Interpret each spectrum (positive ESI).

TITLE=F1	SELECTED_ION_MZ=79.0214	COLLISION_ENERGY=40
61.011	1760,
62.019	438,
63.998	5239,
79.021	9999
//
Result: [M+H]+ of C2H6OS; probably Dimethyl sulfoxide, C[S+](C)[O-] or a near isomer. Retention time: 13.6 min.
Peaks: 61.011 C2H5S+ (loss of H2O) | 79.021 C2H7OS+ (precursor)
Ranked candidates for C2H6OS [M+H]+: Dimethyl sulfoxide, C[S+](C)[O-], p=45% | none of these, p=55%

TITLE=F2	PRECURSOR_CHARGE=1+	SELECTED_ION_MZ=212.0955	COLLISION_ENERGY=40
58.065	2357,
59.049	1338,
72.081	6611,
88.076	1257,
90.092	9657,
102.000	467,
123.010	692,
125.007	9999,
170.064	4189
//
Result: Likely formula C7H17NO4S ([M+H]+, ion C7H18NO4S+). Likely class: Organic sulfonic acids and derivatives. Retention time: 13.6 min.
Peaks: 58.065 C3H8N+ | 59.049 C3H7O+ | 72.081 C4H10N+ | 88.076 C4H10NO+ | 90.092 C4H12NO+ | 123.010 C3H7O3S+ (loss of C4H11NO)
Ranked candidates for C7H17NO4S [M+H]+: C[N+](C)(CCO)CCCS(=O)(=O)[O-], p=36% | CCN(CCO)CCCS(=O)(=O)O (in silico), p=4% | none of these, p=60%

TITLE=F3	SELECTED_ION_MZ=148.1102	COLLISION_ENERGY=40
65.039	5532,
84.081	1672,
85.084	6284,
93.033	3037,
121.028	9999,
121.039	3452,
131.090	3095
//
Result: Low-mass fragments fit 84.081 C5H10N+. Commonly read as 84.081 (lysine or pipecolate immonium), though other structures fit. The spectrum may be mixed. Retention time: 13.6 min.

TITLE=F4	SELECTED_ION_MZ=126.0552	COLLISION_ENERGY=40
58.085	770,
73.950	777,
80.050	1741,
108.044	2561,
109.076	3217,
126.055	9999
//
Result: Ion formula C6H8NO2+; adduct and structure open. Retention time: 13.6 min.

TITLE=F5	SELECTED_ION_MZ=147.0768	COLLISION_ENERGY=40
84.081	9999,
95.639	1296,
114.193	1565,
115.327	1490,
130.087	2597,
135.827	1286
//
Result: Likely formula C5H10N2O3 ([M+H]+, ion C5H11N2O3+). The spectrum may be mixed. Retention time: 13.6 min.

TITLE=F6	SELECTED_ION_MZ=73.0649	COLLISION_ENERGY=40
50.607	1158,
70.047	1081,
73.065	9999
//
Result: Ion formula C4H9O+; adduct and structure open. This scan alone may not settle the call. Retention time: 13.6 min.

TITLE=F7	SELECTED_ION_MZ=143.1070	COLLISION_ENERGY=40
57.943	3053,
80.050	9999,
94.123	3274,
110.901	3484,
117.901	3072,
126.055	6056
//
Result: Likely formula C8H14O2 ([M+H]+, ion C8H15O2+). Much of the strong signal is not assigned to this ion. The spectrum may be mixed. Retention time: 13.6 min.

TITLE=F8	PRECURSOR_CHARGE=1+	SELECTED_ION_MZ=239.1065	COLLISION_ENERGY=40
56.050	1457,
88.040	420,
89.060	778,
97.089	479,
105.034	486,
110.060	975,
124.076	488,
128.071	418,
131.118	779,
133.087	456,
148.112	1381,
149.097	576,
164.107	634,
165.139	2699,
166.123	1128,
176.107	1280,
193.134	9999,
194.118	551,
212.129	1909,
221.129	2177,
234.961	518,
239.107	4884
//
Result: Ion formula C8H19N2O4S+; adduct and structure open. Much of the strong signal is not assigned to this ion. The spectrum may be mixed. Retention time: 13.6 min.

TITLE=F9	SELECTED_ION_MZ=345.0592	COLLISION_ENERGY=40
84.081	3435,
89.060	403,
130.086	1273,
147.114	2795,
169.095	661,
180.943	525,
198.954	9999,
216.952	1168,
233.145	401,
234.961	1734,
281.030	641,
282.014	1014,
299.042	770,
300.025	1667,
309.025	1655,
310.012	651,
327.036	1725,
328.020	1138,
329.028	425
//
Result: Low-mass fragments fit 147.114 C6H15N2O2+, 130.086 C6H12NO2+, 84.081 C5H10N+. Commonly read as 84.081 (lysine or pipecolate immonium), though other structures fit. Retention time: 13.6 min.

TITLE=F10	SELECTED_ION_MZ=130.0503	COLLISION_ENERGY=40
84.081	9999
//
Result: Ion formula probably C5H8NO3+. Much of the strong signal is not assigned to this ion. The spectrum may be mixed. Retention time: 13.6 min.

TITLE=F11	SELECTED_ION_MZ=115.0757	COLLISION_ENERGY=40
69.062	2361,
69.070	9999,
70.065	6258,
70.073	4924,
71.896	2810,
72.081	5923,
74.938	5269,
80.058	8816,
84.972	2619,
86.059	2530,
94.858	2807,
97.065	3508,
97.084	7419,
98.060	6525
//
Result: Losses from the precursor: H2O to 97.065, CH2O2 to 69.070. Low-mass fragments fit 97.065 C6H9O+, 70.065 C4H8N+, 69.070 C5H9+. Commonly read as 70.065 (proline immonium), though other structures fit. The spectrum may be mixed. Retention time: 13.6 min.

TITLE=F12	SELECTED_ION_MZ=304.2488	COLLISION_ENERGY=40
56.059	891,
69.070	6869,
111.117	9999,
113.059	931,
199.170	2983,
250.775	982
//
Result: [M+NH4]+ of C16H30O4; probably 2,2,4-Trimethyl-1,3-pentadienol diisobutyrate, CC(C)C(=O)OCC(C)(C)C(OC(=O)C(C)C)C(C)C or a near isomer. Likely class: Carboxylic acids and derivatives. Retention time: 13.6 min.
Peaks: 69.070 C5H9+ | 111.117 C8H15+ | 113.059 C6H9O2+ | 199.170 C12H23O2+
Ranked candidates for C16H30O4 [M+NH4]+: 2,2,4-Trimethyl-1,3-pentadienol diisobutyrate, CC(C)C(=O)OCC(C)(C)C(OC(=O)C(C)C)C(C)C, p=45% | none of these, p=55%

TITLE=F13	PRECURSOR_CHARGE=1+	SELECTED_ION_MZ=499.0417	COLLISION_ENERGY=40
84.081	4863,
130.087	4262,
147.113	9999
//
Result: Low-mass fragments fit 147.113 C6H15N2O2+, 130.087 C6H12NO2+, 84.081 C5H10N+. Commonly read as 84.081 (lysine or pipecolate immonium), though other structures fit. Retention time: 13.7 min.

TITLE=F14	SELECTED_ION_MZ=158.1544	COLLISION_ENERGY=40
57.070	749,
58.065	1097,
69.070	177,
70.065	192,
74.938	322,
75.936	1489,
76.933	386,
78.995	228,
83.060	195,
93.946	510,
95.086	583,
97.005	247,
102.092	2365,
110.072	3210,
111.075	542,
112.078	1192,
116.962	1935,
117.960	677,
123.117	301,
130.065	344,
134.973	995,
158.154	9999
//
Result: Ion formula probably C9H20NO+. Retention time: 13.7 min.

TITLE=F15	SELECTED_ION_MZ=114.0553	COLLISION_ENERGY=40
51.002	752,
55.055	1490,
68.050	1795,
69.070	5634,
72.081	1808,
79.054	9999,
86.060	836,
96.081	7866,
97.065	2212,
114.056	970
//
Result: Likely formula C5H7NO2 ([M+H]+, ion C5H8NO2+). The spectrum may be mixed. Retention time: 13.7 min.

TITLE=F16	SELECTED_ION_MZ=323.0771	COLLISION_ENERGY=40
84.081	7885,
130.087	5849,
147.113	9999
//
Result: Low-mass fragments fit 147.113 C6H15N2O2+, 130.087 C6H12NO2+, 84.081 C5H10N+. Commonly read as 84.081 (lysine or pipecolate immonium), though other structures fit. Retention time: 13.7 min.

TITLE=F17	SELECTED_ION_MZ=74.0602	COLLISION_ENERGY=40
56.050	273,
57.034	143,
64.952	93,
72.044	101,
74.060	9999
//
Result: Likely formula C3H7NO ([M+H]+, ion C3H8NO+). The spectrum may be mixed. Retention time: 13.7 min.
Peaks: 56.050 C3H6N+ (loss of H2O) | 57.034 C3H5O+ (loss of NH3) | 74.060 C3H8NO+ (precursor)
Ranked candidates for C3H7NO [M+H]+: Propanamide, CCC(N)=O, p=34% | N-Methylacetamide, CNC(C)=O, p=13% | Aminoacetone, CC(=O)CN, p=10% | none of these, p=43%

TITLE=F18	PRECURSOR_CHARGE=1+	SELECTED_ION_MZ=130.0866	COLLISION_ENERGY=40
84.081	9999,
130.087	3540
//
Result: Likely formula C6H11NO2 ([M+H]+, ion C6H12NO2+). Likely class: Carboxylic acids and derivatives. Retention time: 13.7 min.
Peaks: 84.081 C5H10N+ (loss of CH2O2) | 130.087 C6H12NO2+ (precursor)
Ranked candidates for C6H11NO2 [M+H]+: cycloleucine, NC1(C(=O)O)CCCC1, p=36% | none of these, p=64%

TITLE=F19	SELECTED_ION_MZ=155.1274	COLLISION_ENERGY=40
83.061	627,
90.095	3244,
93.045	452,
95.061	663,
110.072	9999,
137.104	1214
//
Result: Low-mass fragments fit 95.061 C5H7N2+, 83.061 C4H7N2+. Retention time: 13.7 min.

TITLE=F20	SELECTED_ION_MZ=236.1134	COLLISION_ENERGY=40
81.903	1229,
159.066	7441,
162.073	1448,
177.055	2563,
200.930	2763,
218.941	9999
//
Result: Ion formula C9H18NO6+; adduct and structure open. The spectrum may be mixed. Retention time: 13.7 min.

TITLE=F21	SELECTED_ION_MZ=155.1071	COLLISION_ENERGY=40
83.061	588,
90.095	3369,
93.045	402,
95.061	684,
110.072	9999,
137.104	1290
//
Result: Ion formula probably C9H15O2+. This scan alone may not settle the call. The spectrum may be mixed. Retention time: 13.7 min.

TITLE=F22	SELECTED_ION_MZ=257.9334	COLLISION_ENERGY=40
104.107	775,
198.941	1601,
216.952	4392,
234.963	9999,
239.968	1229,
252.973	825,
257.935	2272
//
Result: Reads as inorganic or metal-containing ion. Retention time: 13.7 min.

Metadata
MS platform: Thermo Q Exactive HF-X Orbitrap
Sample metadata: method: positive ion data-dependent MS/MS; run type: pooled QC; material: Blood (serum); chromatography: HILIC; SeQuant ZIC- pHILIC (150 x 2.1mm,5um)
Title: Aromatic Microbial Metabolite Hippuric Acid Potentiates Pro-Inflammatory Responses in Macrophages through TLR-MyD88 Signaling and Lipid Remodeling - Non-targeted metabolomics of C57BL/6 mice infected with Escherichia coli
